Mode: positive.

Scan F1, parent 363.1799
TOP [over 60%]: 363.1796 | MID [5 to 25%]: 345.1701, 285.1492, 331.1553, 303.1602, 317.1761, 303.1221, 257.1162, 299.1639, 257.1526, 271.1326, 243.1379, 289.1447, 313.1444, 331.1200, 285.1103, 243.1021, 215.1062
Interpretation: C20H27O6+; most likely C20H26O6 as [M+H]+. No structure assigned. RT = 393 s

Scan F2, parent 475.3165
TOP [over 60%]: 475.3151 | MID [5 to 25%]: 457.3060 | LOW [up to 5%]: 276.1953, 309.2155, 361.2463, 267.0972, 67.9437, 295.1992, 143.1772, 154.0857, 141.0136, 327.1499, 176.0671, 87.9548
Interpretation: Ion formula C27H43N2O5+; adduct and structure open. This scan alone may not settle the call. RT = 379 s

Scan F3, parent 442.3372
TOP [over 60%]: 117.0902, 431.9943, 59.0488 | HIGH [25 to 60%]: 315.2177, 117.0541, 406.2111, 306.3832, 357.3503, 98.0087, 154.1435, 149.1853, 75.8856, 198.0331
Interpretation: Ion formula C21H48NO8+; adduct and structure open. This scan alone may not settle the call. RT = 386 s

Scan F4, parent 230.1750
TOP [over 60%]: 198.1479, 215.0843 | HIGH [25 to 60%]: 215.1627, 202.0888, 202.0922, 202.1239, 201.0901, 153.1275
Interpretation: Ion formula C12H24NO3+; adduct and structure open. This scan alone may not settle the call. RT = 391 s

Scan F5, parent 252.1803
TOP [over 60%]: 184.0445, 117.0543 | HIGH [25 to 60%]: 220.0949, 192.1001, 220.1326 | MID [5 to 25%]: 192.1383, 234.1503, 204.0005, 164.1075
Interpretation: Best ion formula, uncertain: C11H26NO5+. RT = 378 s

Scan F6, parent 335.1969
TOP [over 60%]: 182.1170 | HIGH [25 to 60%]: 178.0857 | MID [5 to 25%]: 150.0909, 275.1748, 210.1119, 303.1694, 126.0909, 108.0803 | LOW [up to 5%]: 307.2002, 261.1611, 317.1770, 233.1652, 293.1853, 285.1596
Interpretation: C18H27N2O4+; most likely C18H26N2O4 as [M+H]+. No structure assigned. RT = 376 s.
Annotated peaks: 307.2002 = C17H27N2O3+ | 303.1694 = C17H23N2O3+ | 275.1748 = C16H23N2O2+ | 210.1119 = C11H16NO3+ | 182.1170 = C10H16NO2+ | 178.0857 = C10H12NO2+ | 150.0909 = C9H12NO+ | 126.0909 = C7H12NO+ | 108.0803 = C7H10N+

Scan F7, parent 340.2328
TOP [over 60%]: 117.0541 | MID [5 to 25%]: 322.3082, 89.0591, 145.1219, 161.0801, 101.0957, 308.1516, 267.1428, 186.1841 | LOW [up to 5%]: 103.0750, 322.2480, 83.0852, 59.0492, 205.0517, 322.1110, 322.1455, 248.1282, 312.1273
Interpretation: Likely CCCCOCCOCCOCCOCCOCC(=O)OC (C15H30O7, [M+NH4]+). RT = 393 s.
Annotated peaks: 267.1428 = C11H23O7+ | 186.1841 = C11H24NO+ | 161.0801 = C7H13O4+ | 145.1219 = C8H17O2+ | 117.0541 = C5H9O3+ | 103.0750 = C5H11O2+ | 101.0957 = C6H13O+ | 89.0591 = C4H9O2+
Structure candidates for C15H30O7 [M+NH4]+, most likely first: CCCCOCCOCCOCCOCCOCC(=O)OC 71% | not listed 29%

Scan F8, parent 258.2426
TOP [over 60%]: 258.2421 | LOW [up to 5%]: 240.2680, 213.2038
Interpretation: Best ion formula, uncertain: C15H32NO2+. This scan alone may not settle the call. RT = 373 s

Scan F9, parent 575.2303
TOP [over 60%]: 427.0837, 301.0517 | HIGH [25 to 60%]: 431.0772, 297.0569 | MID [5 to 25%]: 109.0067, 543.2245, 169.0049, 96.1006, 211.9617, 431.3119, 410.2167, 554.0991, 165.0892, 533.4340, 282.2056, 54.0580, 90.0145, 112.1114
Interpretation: Ion formula C24H40NaO14+; adduct and structure open. This ion alone may not settle the call. RT = 364 s.
Annotated peaks: 431.0772 = C15H20NaO13+ | 301.0517 = C10H14NaO9+ | 297.0569 = C11H14NaO8+

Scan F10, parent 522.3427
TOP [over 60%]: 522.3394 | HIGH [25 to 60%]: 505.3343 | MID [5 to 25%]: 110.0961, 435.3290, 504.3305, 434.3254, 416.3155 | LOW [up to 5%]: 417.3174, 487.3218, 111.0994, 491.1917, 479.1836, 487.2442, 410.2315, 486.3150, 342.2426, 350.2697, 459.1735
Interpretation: Best ion formula, uncertain: C29H48NO7+. RT = 365 s

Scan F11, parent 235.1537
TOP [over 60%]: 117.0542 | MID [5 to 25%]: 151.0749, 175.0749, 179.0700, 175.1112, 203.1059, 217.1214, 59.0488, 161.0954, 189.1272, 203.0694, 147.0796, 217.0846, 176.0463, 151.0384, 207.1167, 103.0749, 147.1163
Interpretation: C11H23O5+; most likely C11H22O5 as [M+H]+. No structure assigned. RT = 377 s.
Annotated peaks: 151.0749 = C9H11O2+ | 147.0796 = C10H11O+ | 117.0542 = C5H9O3+ | 103.0749 = C5H11O2+ | 59.0488 = C3H7O+

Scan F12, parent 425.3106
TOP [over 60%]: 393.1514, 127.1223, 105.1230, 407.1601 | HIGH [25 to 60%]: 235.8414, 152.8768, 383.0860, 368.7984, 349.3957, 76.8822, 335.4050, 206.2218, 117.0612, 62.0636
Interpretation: Best ion formula, uncertain: C21H45O8+. This scan alone may not settle the call. RT = 386 s

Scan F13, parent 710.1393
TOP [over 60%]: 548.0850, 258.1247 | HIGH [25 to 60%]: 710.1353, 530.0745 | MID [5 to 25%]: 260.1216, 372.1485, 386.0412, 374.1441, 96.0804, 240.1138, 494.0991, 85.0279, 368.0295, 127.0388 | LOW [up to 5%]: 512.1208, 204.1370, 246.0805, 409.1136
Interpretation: Losses from the precursor: C6H10O5 to 548.0850, C6H12O6 to 530.0745. Low-mass fragments fit 127.0388 C6H7O3+, 96.0804 C6H10N+, 85.0279 C4H5O2+. RT = 370 s

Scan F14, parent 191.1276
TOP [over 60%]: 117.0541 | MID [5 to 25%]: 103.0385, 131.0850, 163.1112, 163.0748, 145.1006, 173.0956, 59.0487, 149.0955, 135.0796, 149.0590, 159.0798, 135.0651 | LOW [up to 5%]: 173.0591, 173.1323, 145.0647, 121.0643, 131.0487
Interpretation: Best ion formula, uncertain: C9H19O4+. May be an in-source fragment. RT = 368 s.
Annotated peaks: 135.0651 = C5H11O4+ | 117.0541 = C5H9O3+ | 103.0385 = C4H7O3+ | 59.0487 = C3H7O+

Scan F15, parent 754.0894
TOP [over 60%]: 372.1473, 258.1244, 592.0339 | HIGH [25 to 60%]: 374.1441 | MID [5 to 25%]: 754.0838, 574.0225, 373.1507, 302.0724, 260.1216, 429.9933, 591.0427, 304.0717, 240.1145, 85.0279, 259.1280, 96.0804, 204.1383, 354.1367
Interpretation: Losses from the precursor: C6H10O5 to 592.0339. Low-mass fragments fit 96.0804 C6H10N+, 85.0279 C4H5O2+. RT = 375 s

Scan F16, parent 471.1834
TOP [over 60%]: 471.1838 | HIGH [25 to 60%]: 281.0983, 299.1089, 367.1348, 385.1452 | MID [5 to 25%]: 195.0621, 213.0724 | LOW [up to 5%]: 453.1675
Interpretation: Likely CC(O)CC(=O)OC(C)CC(=O)OC(C)CC(=O)OC(C)CC(=O)OC(C)CC(=O)O (C20H32O11, [M+Na]+). RT = 380 s.
Annotated peaks: 471.1838 = C20H32NaO11+ precursor | 385.1452 = C16H26NaO9+ | 367.1348 = C16H24NaO8+ | 299.1089 = C12H20NaO7+ | 281.0983 = C12H18NaO6+ | 213.0724 = C8H14NaO5+ | 195.0621 = C8H12NaO4+
Structure candidates for C20H32O11 [M+Na]+, most likely first: CC(O)CC(=O)OC(C)CC(=O)OC(C)CC(=O)OC(C)CC(=O)OC(C)CC(=O)O 78% | not listed 22%

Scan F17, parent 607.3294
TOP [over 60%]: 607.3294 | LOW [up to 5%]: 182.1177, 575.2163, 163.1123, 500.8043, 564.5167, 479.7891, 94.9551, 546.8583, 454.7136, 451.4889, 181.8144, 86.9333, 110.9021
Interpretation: Ion formula C27H52NaO13+; adduct and structure open. This ion alone may not settle the call. RT = 398 s

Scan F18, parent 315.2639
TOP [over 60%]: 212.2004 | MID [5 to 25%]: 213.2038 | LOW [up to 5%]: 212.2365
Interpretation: Likely 2-[3-(decanoylamino)propyl-dimethylazaniumyl]acetate, CCCCCCCCCC(=O)NCCC[N+](C)(C)CC(=O)[O-] (C17H34N2O3, [M+H]+). RT = 374 s.
Annotated peaks: 212.2004 = C13H26NO+
Structure candidates for C17H34N2O3 [M+H]+, most likely first: 2-[3-(decanoylamino)propyl-dimethylazaniumyl]acetate, CCCCCCCCCC(=O)NCCC[N+](C)(C)CC(=O)[O-] 71% | not listed 29%

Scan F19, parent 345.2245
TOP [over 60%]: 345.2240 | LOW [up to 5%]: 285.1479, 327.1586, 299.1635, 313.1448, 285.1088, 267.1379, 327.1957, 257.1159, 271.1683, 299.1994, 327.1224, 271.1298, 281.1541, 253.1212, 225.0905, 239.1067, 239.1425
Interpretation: Reads as calcium adduct ion (CaC16H37N2OS+). RT = 398 s

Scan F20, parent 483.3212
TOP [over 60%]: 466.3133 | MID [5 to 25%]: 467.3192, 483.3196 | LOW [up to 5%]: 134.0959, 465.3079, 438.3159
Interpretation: Best ion formula, uncertain: C29H43N2O4+. Some main peaks are unassigned, so the spectrum may be mixed. RT = 384 s

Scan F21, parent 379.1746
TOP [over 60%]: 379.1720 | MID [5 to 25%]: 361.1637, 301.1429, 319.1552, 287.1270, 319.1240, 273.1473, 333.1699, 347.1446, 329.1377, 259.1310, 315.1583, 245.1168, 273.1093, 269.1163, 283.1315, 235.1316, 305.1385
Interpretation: C20H27O7+; most likely C20H26O7 as [M+H]+. No structure assigned. RT = 381 s.
Annotated peaks: 379.1720 = C20H27O7+ precursor | 361.1637 = C20H25O6+ | 329.1377 = C19H21O5+ | 315.1583 = C19H23O4+ | 301.1429 = C18H21O4+ | 287.1270 = C17H19O4+ | 283.1315 = C18H19O3+ | 273.1473 = C17H21O3+ | 269.1163 = C17H17O3+ | 259.1310 = C16H19O3+ | 245.1168 = C15H17O3+ | 235.1316 = C14H19O3+

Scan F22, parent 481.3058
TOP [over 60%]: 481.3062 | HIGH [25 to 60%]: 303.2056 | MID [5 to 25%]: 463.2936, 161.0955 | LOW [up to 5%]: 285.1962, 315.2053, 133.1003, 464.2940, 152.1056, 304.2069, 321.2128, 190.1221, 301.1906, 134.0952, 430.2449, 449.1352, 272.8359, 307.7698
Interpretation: Best ion formula, uncertain: C29H41N2O4+. RT = 372 s.
Annotated peaks: 481.3062 = C29H41N2O4+ precursor | 463.2936 = C29H39N2O3+ | 315.2053 = C19H27N2O2+ | 303.2056 = C18H27N2O2+ | 301.1906 = C18H25N2O2+ | 190.1221 = C12H16NO+ | 161.0955 = C11H13O+ | 152.1056 = C9H14NO+ | 133.1003 = C10H13+
Structure candidates for C29H40N2O4 [M+H]+, most likely first: CCC1C(C)CC2C1C=CC1C3CC=CC(=O)NCCCC4NC(=O)C(=C4O)C(=O)CCC3CC12 (in silico) 13% | not listed 87%

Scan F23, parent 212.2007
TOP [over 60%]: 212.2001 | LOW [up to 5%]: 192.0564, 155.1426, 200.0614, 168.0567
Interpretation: Best ion formula, uncertain: C13H26NO+. May be an in-source fragment. RT = 374 s

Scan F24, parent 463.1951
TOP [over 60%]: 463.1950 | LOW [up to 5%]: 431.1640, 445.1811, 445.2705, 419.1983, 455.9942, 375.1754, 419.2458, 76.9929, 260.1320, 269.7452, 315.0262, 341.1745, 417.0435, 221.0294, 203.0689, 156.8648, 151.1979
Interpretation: Best ion formula, uncertain: C24H31O9+. This scan alone may not settle the call. RT = 400 s

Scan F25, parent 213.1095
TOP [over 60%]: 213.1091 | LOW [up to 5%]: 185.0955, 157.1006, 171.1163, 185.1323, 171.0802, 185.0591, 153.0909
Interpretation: Ion formula C9H18NaO4+; adduct and structure open. This ion alone may not settle the call. RT = 368 s

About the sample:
Source given for the study: environmental samples
Acquired on: LTQ Orbitrap Elite
Setting: surf zone
Extract: PPL solid-phase extraction
Latitude and longitude as deposited: 32.54 N, 117.13 W
Method: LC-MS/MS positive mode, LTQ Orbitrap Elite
Material: seawater or river water
Site: Border Field
Data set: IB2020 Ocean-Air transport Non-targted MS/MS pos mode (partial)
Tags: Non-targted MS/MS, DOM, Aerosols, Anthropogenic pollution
